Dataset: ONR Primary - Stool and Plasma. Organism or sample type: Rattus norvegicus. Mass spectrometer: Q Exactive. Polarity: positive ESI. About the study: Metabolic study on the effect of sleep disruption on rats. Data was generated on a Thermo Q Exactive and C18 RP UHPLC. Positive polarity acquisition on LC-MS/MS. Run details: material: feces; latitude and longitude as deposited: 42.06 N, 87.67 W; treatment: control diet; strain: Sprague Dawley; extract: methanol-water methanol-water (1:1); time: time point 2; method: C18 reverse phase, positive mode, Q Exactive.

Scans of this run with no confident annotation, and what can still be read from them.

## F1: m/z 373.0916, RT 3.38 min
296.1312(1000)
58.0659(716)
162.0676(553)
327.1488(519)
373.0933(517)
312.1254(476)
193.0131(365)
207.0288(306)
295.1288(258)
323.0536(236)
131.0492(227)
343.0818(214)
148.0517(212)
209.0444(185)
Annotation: Best ion formula, uncertain: C19H17O8+.

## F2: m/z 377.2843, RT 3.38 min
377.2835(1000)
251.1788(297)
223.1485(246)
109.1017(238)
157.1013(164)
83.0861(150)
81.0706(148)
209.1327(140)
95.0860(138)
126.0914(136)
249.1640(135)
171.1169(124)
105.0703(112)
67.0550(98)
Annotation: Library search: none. No formula scored well. Small ions: 171.1169 C13H15+, 157.1013 C12H13+, 126.0914 C7H12NO+, 109.1017 C8H13+, 105.0703 C8H9+, 95.0860 C7H11+, 83.0861 C6H11+.

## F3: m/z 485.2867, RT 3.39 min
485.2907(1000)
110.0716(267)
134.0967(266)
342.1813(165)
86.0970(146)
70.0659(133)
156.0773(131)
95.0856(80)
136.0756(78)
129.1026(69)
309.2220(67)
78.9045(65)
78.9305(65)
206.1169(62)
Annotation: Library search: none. Tentative formulas, best first: C25H37N6O4+ (score 0.10, explains 75%). Small ions: 156.0773 C6H10N3O2+, 136.0756 C8H10NO+, 134.0967 C9H12N+, 129.1026 C6H13N2O+, 110.0716 C5H8N3+, 95.0856 C7H11+, 86.0970 C5H12N+. Commonly read as 136.0756 (tyrosine immonium), 110.0716 (histidine immonium), 86.0970 (leucine or isoleucine immonium), though other structures fit.

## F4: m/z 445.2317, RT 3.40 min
250.1438(1000) C14H20NO3+ (C10H13NO3 lost)
267.1703(747) C14H23N2O3+ (C10H10O3 lost)
72.0815(485) C4H10N+
137.0598(464) C8H9O2+
301.1534(262) C14H23NO6+•
427.2845(235)
179.0707(139) C10H11O3+
409.2725(134)
86.0968(102) C5H12N+
302.1585(99)
107.0859(73) C8H11+
95.0860(73) C7H11+
81.0705(69) C6H9+
251.1467(66)
Annotation: Tentatively JBIR-94, COc1cc(CCC(=O)NCCCCNC(=O)CCc2ccc(O)c(OC)c2)ccc1O (C24H32N2O6, [M+H]+). Likely class: Phenols.
Ranked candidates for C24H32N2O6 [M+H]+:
- JBIR-94, COc1cc(CCC(=O)NCCCCNC(=O)CCc2ccc(O)c(OC)c2)ccc1O (0.64)
- other (0.36)

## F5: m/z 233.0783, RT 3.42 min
233.0784(1000) precursor
187.1480(377)
145.1011(170)
159.1164(142)
107.0859(137) C8H11+ (C3H3NaO4 lost)
131.0857(129) C10H11+ (CH3NaO4 lost)
81.0705(109) C6H9+ (C5H5NaO4 lost)
215.1425(70)
173.1328(70)
95.0608(67)
215.1071(66)
95.0859(66) C7H11+ (C4H3NaO4 lost)
79.0548(65) C6H7+ (C5H7NaO4 lost)
119.0856(62) C9H11+ (C2H3NaO4 lost)
Annotation: C11H14NaO4+; most likely C11H14O4 as [M+Na]+. No structure assigned.
Ranked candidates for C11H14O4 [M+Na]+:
- COc1ccc(CCC(=O)O)cc1OC (0.13)
- other (0.87)

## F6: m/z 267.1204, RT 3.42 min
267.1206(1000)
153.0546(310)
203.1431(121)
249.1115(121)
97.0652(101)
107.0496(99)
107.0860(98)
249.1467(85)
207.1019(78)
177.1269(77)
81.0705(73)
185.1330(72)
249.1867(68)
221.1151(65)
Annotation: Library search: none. No formula scored well. Losses from the precursor: CH2O2 to 221.1151. Small ions: 107.0860 C8H11+, 97.0652 C6H9O+, 81.0705 C6H9+.

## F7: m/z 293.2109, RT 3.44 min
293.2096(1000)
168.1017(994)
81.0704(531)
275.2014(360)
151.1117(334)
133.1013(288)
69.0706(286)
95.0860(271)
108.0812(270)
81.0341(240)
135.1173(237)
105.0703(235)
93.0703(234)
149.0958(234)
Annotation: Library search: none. No formula scored well. Losses from the precursor: H2O to 275.2014. Small ions: 151.1117 C10H15O+, 149.0958 C10H13O+, 135.1173 C10H15+, 133.1013 C10H13+, 105.0703 C8H9+, 95.0860 C7H11+, 93.0703 C7H9+, 81.0704 C6H9+, 81.0341 C5H5O+.

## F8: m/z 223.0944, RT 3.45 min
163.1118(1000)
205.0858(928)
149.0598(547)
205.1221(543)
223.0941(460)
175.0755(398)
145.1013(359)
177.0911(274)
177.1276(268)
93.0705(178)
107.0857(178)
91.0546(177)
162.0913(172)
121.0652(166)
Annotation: Best ion formula, uncertain: C10H16NaO4+. This spectrum alone may not be enough to confirm it.
